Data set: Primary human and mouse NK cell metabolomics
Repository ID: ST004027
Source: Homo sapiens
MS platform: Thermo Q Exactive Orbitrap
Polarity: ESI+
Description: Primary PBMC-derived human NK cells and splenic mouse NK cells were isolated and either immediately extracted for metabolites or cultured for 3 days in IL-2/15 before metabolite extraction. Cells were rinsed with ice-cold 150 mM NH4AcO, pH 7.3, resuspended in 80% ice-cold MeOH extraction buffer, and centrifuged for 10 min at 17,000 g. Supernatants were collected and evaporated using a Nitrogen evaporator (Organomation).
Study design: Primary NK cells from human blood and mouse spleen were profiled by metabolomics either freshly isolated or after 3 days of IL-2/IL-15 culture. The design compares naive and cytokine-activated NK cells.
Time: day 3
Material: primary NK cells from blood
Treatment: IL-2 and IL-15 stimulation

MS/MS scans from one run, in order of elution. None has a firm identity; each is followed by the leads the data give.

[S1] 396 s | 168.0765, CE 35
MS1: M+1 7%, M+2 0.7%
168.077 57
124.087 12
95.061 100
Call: [M+H]+ of C7H9N3O2, probably Spinacine, O=C(O)C1Cc2[nH]cnc2CN1.
Assigned peaks: 168.077 C7H10N3O2+ (precursor) | 124.087 C6H10N3+ loss of CO2 | 95.061 C5H7N2+ loss of C2H3NO2
Candidates for C7H9N3O2 [M+H]+, with the chance of each: Spinacine, O=C(O)C1Cc2[nH]cnc2CN1 (0.86) | none of these (0.14)

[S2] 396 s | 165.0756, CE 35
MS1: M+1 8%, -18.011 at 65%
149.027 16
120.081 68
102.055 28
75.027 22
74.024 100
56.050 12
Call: Fragments with one fitting formula: 102.055 C4H8NO2+, 56.050 C3H6N+.

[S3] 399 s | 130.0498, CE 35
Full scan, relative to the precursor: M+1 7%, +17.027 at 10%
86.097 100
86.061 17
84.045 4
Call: Tentative composition C5H8NO3+. Much of the strong signal is not assigned to this ion.

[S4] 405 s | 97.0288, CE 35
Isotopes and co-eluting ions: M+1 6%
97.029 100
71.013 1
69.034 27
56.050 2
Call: Tentative composition C5H5O2+. Possibly formed in the source.
Assigned peaks: 97.029 C5H5O2+ (precursor) | 71.013 C3H3O2+ loss of C2H2 | 69.034 C4H5O+ loss of CO

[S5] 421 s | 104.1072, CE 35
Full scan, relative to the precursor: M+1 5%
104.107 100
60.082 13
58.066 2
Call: Tentative composition C5H14NO+. Possibly formed in the source.
Assigned peaks: 104.107 C5H14NO+ (precursor) | 60.082 C3H10N+ loss of C2H4O | 58.066 C3H8N+ loss of C2H6O

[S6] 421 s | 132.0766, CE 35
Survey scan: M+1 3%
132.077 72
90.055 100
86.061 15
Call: [M+H]+ of C4H9N3O2, probably Creatine, CN(CC(=O)O)C(=N)N.
Assigned peaks: 132.077 C4H10N3O2+ (precursor) | 90.055 C3H8NO2+ loss of CH2N2
Candidates for C4H9N3O2 [M+H]+, with the chance of each: Creatine, CN(CC(=O)O)C(=N)N (0.88) | none of these (0.12)

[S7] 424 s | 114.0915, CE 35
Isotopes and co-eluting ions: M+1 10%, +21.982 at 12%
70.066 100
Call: Ion C6H12NO+, likely [M+H]+ of C6H11NO; structure open.
Assigned peaks: 70.066 C4H8N+ loss of C2H4O
Candidates for C6H11NO [M+H]+, with the chance of each: 2,4,5-trimethyl-2,5-dihydro-1,3-oxazole, CC1=NC(C)OC1C (0.26) | none of these (0.74)

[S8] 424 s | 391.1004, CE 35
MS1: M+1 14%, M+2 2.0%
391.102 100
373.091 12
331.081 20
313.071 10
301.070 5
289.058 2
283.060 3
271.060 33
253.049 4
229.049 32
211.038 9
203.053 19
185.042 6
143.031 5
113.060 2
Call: Precursor loses H2O to 373.091, C2H4O2 to 331.081, C6H10O5 to 229.049, C6H12O6 to 211.038. Ranked ion formulas (unconfirmed): C17H20NaO9+ (98% of fragment height); C13H20N4O8P+ (98% of fragment height); C11H23N2O11S+ (96% of fragment height). Top candidate: [M+Na]+ of C17H20O9. Under C17H20NaO9+: fragment formulas: 373.091 C17H18NaO8+, 289.058 C11H13O9+, 203.053 C6H12NaO6+, 185.042 C6H10NaO5+, 143.031 C4H8NaO4+, 113.060 C6H9O2+.

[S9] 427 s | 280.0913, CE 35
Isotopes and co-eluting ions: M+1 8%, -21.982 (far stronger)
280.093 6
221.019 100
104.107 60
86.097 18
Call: [M+Na]+ of C8H20NO6P; best candidate, uncertain: Glycero-3-phosphocholine, C[N+](C)(C)CCOP(=O)([O-])OCC(O)CO. Class: Glycerophospholipids.
Assigned peaks: 280.093 C8H20NNaO6P+ (precursor) | 221.019 C5H11NaO6P+ loss of C3H9N | 104.107 C5H14NO+ | 86.097 C5H12N+
Candidates for C8H20NO6P [M+Na]+, with the chance of each: Glycero-3-phosphocholine, C[N+](C)(C)CCOP(=O)([O-])OCC(O)CO (0.65) | none of these (0.35)

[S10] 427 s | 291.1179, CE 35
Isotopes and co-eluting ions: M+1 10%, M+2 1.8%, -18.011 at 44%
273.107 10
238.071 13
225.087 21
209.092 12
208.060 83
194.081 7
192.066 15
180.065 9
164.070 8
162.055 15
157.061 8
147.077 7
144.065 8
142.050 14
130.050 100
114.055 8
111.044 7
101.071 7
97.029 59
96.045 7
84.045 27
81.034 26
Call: Ion C11H19N2O7+, likely [M+H]+ of C11H18N2O7; structure open.
Assigned peaks: 273.107 C11H17N2O6+ loss of H2O | 238.071 C11H12NO5+ loss of 2 H2O + NH3 | 225.087 C10H13N2O4+ loss of CH6O3 | 209.092 C10H13N2O3+ loss of CH6O4 | 208.060 C10H10NO4+ loss of CH9NO3 | 194.081 C10H12NO3+ loss of CH7NO4 | 192.066 C10H10NO3+ loss of CH9NO4 | 180.065 C9H10NO3+ | 164.070 C9H10NO2+ | 162.055 C9H8NO2+ | 157.061 C6H9N2O3+ | 147.077 C5H11N2O3+ | 144.065 C6H10NO3+ | 142.050 C6H8NO3+ | 130.050 C5H8NO3+ | 114.055 C5H8NO2+ | 111.044 C6H7O2+ | 101.071 C4H9N2O+ | 97.029 C5H5O2+ | 96.045 C5H6NO+ | 84.045 C4H6NO+ | 81.034 C5H5O+
Candidates, with the chance of each: Chrysopine, NC(=O)CCC1NCC2(OCC(O)C(O)C2O)OC1=O as [M+H]+ (0.25) | NC(=O)CCC(NCC(=O)C(O)C(O)C(O)CO)C(=O)O as [M+H-H2O]+ (0.21) | none of these (0.54)

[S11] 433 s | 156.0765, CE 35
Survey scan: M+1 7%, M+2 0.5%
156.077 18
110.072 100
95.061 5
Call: [M+H]+ of C6H9N3O2; probably histidine, NC(Cc1c[nH]cn1)C(=O)O or a near isomer.
Assigned peaks: 156.077 C6H10N3O2+ (precursor) | 110.072 C5H8N3+ loss of CH2O2 | 95.061 C5H7N2+ loss of CH3NO2
Candidates for C6H9N3O2 [M+H]+, with the chance of each: histidine, NC(Cc1c[nH]cn1)C(=O)O (0.45) | none of these (0.55)

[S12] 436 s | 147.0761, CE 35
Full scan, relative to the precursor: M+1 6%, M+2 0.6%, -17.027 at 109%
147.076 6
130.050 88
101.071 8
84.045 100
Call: [M+H]+ of C5H10N2O3; a weak lead is Glutamine, NC(=O)CCC(N)C(=O)O or something close to it.
Assigned peaks: 147.076 C5H11N2O3+ (precursor) | 130.050 C5H8NO3+ loss of NH3 | 101.071 C4H9N2O+ loss of CH2O2 | 84.045 C4H6NO+ loss of CH5NO2
Candidates for C5H10N2O3 [M+H]+, with the chance of each: Glutamine, NC(=O)CCC(N)C(=O)O (0.46) | none of these (0.54)

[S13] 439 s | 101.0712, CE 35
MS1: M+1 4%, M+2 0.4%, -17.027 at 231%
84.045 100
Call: Ion formula C4H9N2O+; adduct and structure open.
Assigned peaks: 84.045 C4H6NO+ loss of NH3

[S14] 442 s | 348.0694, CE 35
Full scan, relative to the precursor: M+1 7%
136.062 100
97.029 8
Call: [M+H]+ of C10H14N5O7P; probably adenosine 5'-monophosphate, Nc1ncnc2c1ncn2C1OC(COP(=O)(O)O)C(O)C1O or a near isomer.
Assigned peaks: 97.029 C5H5O2+
Candidates for C10H14N5O7P [M+H]+, with the chance of each: adenosine 5'-monophosphate, Nc1ncnc2c1ncn2C1OC(COP(=O)(O)O)C(O)C1O (0.44) | 2'-Adenylic acid, Nc1ncnc2c1ncn2C1OC(CO)C(O)C1OP(=O)(O)O (0.11) | 7-(5-O-phosphono-ribofuranosyl)-7H-purin-2-amine, N=c1nc2ncn(C3OC(COP(=O)(O)O)C(O)C3O)c2c[nH]1 (0.05) | 3'-AMP, Nc1ncnc2c1ncn2C1OC(CO)C(OP(=O)(O)O)C1O (0.05) | Alpha-adenosine monophosphate, Nc1ncnc2ncn(C3OC(COP(=O)(O)O)C(O)C3O)c12 (0.03) | none of these (0.32)

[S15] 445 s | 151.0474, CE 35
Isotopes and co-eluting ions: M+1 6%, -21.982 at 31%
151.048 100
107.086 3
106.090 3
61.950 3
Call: Ion formula C5H8N2NaO2+; adduct and structure open. Another ion of the same compound would help confirm this.

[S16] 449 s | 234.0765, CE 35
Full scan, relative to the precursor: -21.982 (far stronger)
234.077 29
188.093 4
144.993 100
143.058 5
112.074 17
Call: Ion C7H17NNaO4S+, likely [M+Na]+ of C7H17NO4S; structure open.
Assigned peaks: 234.077 C7H17NNaO4S+ (precursor) | 144.993 C3H6NaO3S+ loss of C4H11NO | 112.074 C4H11NNaO+
Candidates for C7H17NO4S [M+Na]+, with the chance of each: C[N+](C)(CCO)CCCS(=O)(=O)[O-] (0.32) | none of these (0.68)

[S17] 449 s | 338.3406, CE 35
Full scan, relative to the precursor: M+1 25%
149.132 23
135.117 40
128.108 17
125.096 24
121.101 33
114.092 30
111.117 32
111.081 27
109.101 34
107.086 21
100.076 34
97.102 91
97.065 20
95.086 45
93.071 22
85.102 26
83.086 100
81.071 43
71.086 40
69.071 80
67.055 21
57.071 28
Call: Ion C22H44NO+, likely [M+H]+ of C22H43NO; structure open. Class: Fatty Acyls.
Assigned peaks: 149.132 C11H17+ | 135.117 C10H15+ | 128.108 C7H14NO+ | 125.096 C8H13O+ | 121.101 C9H13+ | 114.092 C6H12NO+ | 111.117 C8H15+ | 111.081 C7H11O+ | 109.101 C8H13+ | 107.086 C8H11+ | 100.076 C5H10NO+ | 97.102 C7H13+ | 97.065 C6H9O+ | 95.086 C7H11+ | 93.071 C7H9+ | 85.102 C6H13+ | 83.086 C6H11+ | 81.071 C6H9+ | 71.086 C5H11+ | 69.071 C5H9+ | 67.055 C5H7+ | 57.071 C4H9+

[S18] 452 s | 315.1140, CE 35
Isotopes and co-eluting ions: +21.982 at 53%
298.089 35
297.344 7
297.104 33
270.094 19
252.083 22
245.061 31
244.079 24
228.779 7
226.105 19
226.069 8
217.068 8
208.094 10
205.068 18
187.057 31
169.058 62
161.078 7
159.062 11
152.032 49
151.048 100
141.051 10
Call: Precursor loses NH3 to 298.089, H2O to 297.104, CH3NO to 270.094, C6H10O4 to 169.058.

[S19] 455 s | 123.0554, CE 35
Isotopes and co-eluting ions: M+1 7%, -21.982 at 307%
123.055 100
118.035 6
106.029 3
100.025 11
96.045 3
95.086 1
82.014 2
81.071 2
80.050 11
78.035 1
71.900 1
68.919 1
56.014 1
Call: [M+H]+ of C6H6N2O, probably Nicotinamide, NC(=O)c1cccnc1.

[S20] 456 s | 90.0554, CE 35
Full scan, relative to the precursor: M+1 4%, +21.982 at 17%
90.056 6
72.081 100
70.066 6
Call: Ion formula C3H8NO2+; adduct and structure open. Much of the strong signal is not assigned to this ion.

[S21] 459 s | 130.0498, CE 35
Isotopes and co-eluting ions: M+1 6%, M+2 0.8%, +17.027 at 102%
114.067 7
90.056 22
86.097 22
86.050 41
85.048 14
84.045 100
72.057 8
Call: Tentative composition C5H8NO3+. Class: Carboxylic acids and derivatives.
Assigned peaks: 84.045 C4H6NO+ loss of CH2O2
Candidates for C5H7NO3 [M+H]+, with the chance of each: Pyroglutamic acid, O=C1CCC(C(=O)O)N1 (0.21) | CC(NC=C=O)C(=O)O (in silico) (0.13) | 4-hydroxy-2,3-dihydro-1H-pyrrole-2-carboxylic acid, O=C(O)C1CC(O)=CN1 (0.06) | none of these (0.60)

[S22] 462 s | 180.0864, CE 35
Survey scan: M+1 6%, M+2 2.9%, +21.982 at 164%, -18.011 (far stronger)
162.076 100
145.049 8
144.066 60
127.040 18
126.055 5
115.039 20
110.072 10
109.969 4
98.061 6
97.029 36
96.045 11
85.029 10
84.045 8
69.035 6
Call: [M+H]+ of C6H13NO5; probably Glucosamine, NC1C(O)OC(CO)C(O)C1O or a near isomer.
Assigned peaks: 162.076 C6H12NO4+ loss of H2O | 145.049 C6H9O4+ loss of H2O + NH3 | 144.066 C6H10NO3+ loss of 2 H2O | 127.040 C6H7O3+ loss of 2 H2O + NH3 | 126.055 C6H8NO2+ loss of 3 H2O | 115.039 C5H7O3+ loss of CH7NO2 | 98.061 C5H8NO+ loss of CH6O4 | 97.029 C5H5O2+ loss of CH9NO3 | 96.045 C5H6NO+ loss of CH8O4 | 85.029 C4H5O2+ loss of C2H9NO3 | 84.045 C4H6NO+ loss of C2H8O4 | 69.035 C4H5O+
Candidates for C6H13NO5 [M+H]+, with the chance of each: Glucosamine, NC1C(O)OC(CO)C(O)C1O (0.46) | 3-amino-3-deoxy-glucopyranose, NC1C(O)C(O)OC(CO)C1O (0.17) | 2-amino-3,4,5,6-tetrahydroxyhexanal, NC(C=O)C(O)C(O)C(O)CO (0.07) | 1-amino-3,4,5,6-tetrahydroxyhexan-2-one, NCC(=O)C(O)C(O)C(O)CO (0.06) | none of these (0.24)
